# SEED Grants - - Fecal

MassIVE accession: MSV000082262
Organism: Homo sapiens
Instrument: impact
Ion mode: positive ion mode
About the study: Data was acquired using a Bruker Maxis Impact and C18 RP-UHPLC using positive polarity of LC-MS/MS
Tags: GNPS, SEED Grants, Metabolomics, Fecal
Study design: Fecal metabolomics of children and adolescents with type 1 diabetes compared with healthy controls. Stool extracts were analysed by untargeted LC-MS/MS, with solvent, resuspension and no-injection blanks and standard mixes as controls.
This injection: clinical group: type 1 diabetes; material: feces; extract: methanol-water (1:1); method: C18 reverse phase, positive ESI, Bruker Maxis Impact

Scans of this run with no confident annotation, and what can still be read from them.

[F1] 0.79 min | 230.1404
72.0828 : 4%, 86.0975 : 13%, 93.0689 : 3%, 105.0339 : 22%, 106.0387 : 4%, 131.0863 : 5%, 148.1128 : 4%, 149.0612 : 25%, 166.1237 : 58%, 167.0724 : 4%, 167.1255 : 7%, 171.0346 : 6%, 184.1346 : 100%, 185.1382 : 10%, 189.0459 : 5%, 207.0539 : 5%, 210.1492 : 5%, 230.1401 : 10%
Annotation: Likely formula C11H19NO4 ([M+H]+, ion C11H20NO4+). Class: Carboxylic acids and derivatives. Estimated probability 0.76.
Peak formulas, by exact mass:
- 86.0975 C5H12N+ (C6H8O4 lost)
- 105.0339 C7H5O+ (C4H15NO3 lost)
- 131.0863 C10H11+ (CH9NO4 lost)
- 149.0612 C9H9O2+ (C2H11NO2 lost)
- 166.1237 C10H16NO+ (CH2O2 + H2O lost)
- 167.0724 C9H11O3+ (C2H9NO lost)
- 184.1346 C10H18NO2+ (CH2O2 lost)
- 230.1401 C11H20NO4+ (precursor)

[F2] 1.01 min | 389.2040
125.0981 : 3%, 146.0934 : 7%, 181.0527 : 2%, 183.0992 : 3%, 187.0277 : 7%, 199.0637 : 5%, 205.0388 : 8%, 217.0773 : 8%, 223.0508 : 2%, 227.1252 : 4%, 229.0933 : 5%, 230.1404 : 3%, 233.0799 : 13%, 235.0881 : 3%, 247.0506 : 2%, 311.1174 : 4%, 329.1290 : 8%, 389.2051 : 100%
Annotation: Formula: undetermined. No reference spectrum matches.

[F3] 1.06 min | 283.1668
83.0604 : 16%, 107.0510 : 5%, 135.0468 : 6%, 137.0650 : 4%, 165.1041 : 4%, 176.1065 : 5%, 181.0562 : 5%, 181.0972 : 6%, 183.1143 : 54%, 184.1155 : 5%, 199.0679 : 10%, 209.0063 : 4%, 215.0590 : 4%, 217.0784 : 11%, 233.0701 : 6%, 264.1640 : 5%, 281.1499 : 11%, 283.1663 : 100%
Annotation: Tentative composition C14H23N2O4+. This ion alone may not settle the call. Estimated probability 0.67.
Peak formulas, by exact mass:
- 83.0604 C4H7N2+
- 107.0510 C7H7O+ (C7H16N2O3 lost)
- 135.0468 C8H7O2+ (C6H16N2O2 lost)
- 165.1041 C9H13N2O+ (C5H10O3 lost)
- 181.0972 C9H13N2O2+ (C5H10O2 lost)
- 183.1143 C9H15N2O2+ (C5H8O2 lost)
- 283.1663 C14H23N2O4+ (precursor)

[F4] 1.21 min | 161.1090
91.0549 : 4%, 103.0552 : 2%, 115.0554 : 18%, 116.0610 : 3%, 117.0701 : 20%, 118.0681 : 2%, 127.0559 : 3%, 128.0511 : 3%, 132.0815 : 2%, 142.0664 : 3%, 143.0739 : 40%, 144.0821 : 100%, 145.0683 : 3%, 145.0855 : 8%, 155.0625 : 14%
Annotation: [M+H]+ of C10H12N2, probably Tryptamine, NCCc1c[nH]c2ccccc12. Class: Indoles and derivatives. Estimated probability 0.83.
Peak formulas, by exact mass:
- 91.0549 C7H7+ (C3H6N2 lost)
- 115.0554 C9H7+ (CH6N2 lost)
- 117.0701 C9H9+ (CH4N2 lost)
- 144.0821 C10H10N+ (NH3 lost)
Chance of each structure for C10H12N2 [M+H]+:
- Tryptamine, NCCc1c[nH]c2ccccc12 83%
- other 17%

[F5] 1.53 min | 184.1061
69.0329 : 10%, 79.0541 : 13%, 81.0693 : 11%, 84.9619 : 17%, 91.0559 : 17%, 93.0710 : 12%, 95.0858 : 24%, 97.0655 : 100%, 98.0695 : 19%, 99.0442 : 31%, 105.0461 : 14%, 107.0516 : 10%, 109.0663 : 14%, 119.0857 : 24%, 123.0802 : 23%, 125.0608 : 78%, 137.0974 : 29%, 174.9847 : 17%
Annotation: Formula: undetermined. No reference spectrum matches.

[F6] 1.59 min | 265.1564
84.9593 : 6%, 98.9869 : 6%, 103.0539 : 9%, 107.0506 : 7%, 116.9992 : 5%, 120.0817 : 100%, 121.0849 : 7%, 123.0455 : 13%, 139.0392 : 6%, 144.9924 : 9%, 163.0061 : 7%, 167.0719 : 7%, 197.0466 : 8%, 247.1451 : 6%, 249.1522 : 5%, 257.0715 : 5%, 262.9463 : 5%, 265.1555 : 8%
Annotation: Likely formula C14H20N2O3 ([M+H]+, ion C14H21N2O3+). Estimated probability 0.82.
Peak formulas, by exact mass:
- 103.0539 C8H7+ (C6H14N2O3 lost)
- 107.0506 C7H7O+ (C7H14N2O2 lost)
- 120.0817 C8H10N+ (C6H11NO3 lost)
- 123.0455 C7H7O2+ (C7H14N2O lost)
- 139.0392 C7H7O3+ (C7H14N2 lost)
- 167.0719 C9H11O3+ (C5H10N2 lost)
- 247.1451 C14H19N2O2+ (H2O lost)
- 265.1555 C14H21N2O3+ (precursor)

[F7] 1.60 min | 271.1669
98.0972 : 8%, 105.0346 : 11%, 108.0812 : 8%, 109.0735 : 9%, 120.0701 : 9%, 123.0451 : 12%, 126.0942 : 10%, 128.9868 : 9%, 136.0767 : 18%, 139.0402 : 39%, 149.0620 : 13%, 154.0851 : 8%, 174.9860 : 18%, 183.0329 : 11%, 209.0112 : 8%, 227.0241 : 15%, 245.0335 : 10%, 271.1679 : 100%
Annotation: Fragments with one fitting formula: 126.0942 C7H12NO+, 98.0972 C6H12N+. Formula: undetermined. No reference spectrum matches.

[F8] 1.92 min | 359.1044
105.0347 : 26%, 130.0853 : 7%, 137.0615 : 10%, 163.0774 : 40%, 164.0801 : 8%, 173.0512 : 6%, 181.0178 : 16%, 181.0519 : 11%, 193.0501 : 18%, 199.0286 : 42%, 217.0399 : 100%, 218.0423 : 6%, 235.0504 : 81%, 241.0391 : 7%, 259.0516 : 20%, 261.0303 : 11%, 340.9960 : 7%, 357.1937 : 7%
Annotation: Tentative formulas, best first: C21H15N2O4+ (84% of fragment height). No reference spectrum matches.

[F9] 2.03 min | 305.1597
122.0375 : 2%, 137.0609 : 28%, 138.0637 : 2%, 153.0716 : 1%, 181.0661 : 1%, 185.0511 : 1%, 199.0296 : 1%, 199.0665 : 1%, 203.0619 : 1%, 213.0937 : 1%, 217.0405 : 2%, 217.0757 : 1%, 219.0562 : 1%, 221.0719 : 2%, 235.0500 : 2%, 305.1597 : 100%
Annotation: [M+Na]+ of C12H26O7, probably Hexaethylene glycol, OCCOCCOCCOCCOCCOCCO. This ion alone may not settle the call. Estimated probability 0.74.
Peak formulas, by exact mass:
- 137.0609 C8H9O2+ (C4H17NaO5 lost)
- 305.1597 C12H26NaO7+ (precursor)

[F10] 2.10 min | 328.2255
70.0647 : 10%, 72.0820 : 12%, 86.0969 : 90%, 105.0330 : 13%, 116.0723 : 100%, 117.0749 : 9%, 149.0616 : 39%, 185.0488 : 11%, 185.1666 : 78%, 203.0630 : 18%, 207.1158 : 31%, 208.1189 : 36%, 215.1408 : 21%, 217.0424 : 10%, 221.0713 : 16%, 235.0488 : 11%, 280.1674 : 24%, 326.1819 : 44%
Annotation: Likely formula C16H29N3O4 ([M+H]+, ion C16H30N3O4+). Class: Carboxylic acids and derivatives. Estimated probability 0.78.
Peak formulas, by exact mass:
- 70.0647 C4H8N+
- 72.0820 C4H10N+
- 86.0969 C5H12N+
- 116.0723 C5H10NO2+
- 149.0616 C9H9O2+ (C7H21N3O2 lost)
- 185.1666 C10H21N2O+ (C6H9NO3 lost)
- 215.1408 C10H19N2O3+ (C6H11NO lost)
- 280.1674 C14H22N3O3+ (C2H8O lost)
Chance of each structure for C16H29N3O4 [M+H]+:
- Ile-Val-Pro, CCC(C)C(N)C(=O)NC(C(=O)N1CCCC1C(=O)O)C(C)C 15%
- Leu-Val-Pro, CC(C)CC(N)C(=O)NC(C(=O)N1CCCC1C(=O)O)C(C)C 11%
- Val-Leu-Pro, CC(C)CC(NC(=O)C(N)C(C)C)C(=O)N1CCCC1C(=O)O 7%
- other 67%

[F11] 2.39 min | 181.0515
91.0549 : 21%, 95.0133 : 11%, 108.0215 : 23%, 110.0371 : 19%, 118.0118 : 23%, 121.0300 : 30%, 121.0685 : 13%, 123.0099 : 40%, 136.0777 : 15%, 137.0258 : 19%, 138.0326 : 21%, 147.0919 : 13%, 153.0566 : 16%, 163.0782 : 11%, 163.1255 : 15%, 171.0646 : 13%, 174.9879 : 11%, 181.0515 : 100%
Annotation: Likely formula C9H10O5 ([M+H-H2O]+, ion C9H9O4+). Class: Benzene and substituted derivatives. This scan alone may not settle the call. Estimated probability 0.84.
Peak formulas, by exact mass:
- 91.0549 C7H7+ (C2H2O4 lost)
- 95.0133 C5H3O2+ (C4H6O2 lost)
- 121.0300 C7H5O2+ (C2H4O2 lost)
- 137.0258 C7H5O3+ (C2H4O lost)
- 153.0566 C8H9O3+ (CO lost)
- 181.0515 C9H9O4+ (precursor)
Chance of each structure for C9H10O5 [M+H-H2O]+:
- Syringic acid, COc1cc(C(=O)O)cc(OC)c1O 26%
- 3-Hydroxy-4,5-dimethoxybenzoic acid, COc1cc(C(=O)O)cc(O)c1OC 3%
- other 71%

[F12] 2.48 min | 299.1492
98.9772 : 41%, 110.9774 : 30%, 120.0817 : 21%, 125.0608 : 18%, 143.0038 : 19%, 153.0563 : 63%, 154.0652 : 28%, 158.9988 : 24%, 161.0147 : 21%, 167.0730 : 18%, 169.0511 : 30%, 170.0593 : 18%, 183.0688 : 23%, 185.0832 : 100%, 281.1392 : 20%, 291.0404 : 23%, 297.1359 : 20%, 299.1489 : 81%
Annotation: Precursor loses H2O to 281.1392. Formula: undetermined. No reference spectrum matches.

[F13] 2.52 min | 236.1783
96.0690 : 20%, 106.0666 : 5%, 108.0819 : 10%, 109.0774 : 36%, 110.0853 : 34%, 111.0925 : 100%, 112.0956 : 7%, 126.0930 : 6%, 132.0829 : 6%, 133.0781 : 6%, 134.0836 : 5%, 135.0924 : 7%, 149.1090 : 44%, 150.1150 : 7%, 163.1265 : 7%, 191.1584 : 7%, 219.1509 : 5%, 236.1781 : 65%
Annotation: Tentative formulas, best first: C13H22N3O+ (89% of fragment height). Top candidate: [M+H]+ of C13H21N3O. If C13H22N3O+: assigned ions: 219.1509 C13H19N2O+, 149.1090 C9H13N2+, 135.0924 C8H11N2+, 133.0781 C8H9N2+, 132.0829 C9H10N+, 126.0930 C7H12NO+, 111.0925 C6H11N2+, 109.0774 C6H9N2+, 108.0819 C7H10N+, 106.0666 C7H8N+. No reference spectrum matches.

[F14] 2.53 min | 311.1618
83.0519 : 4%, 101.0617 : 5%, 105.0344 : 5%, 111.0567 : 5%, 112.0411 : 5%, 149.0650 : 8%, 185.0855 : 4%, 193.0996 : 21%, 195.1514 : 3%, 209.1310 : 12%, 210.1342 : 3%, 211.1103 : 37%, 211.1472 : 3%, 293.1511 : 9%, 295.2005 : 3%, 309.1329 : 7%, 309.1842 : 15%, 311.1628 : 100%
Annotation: Precursor loses H2O to 293.1511. Fragments with one fitting formula: 112.0411 C5H6NO2+. Formula: undetermined. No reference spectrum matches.

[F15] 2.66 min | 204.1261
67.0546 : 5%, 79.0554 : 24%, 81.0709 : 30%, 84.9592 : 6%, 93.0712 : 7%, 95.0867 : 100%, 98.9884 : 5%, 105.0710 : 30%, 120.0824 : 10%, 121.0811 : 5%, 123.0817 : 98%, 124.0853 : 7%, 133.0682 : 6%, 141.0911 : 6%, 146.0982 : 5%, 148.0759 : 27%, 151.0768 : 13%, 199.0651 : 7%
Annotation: Formula: undetermined. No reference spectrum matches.
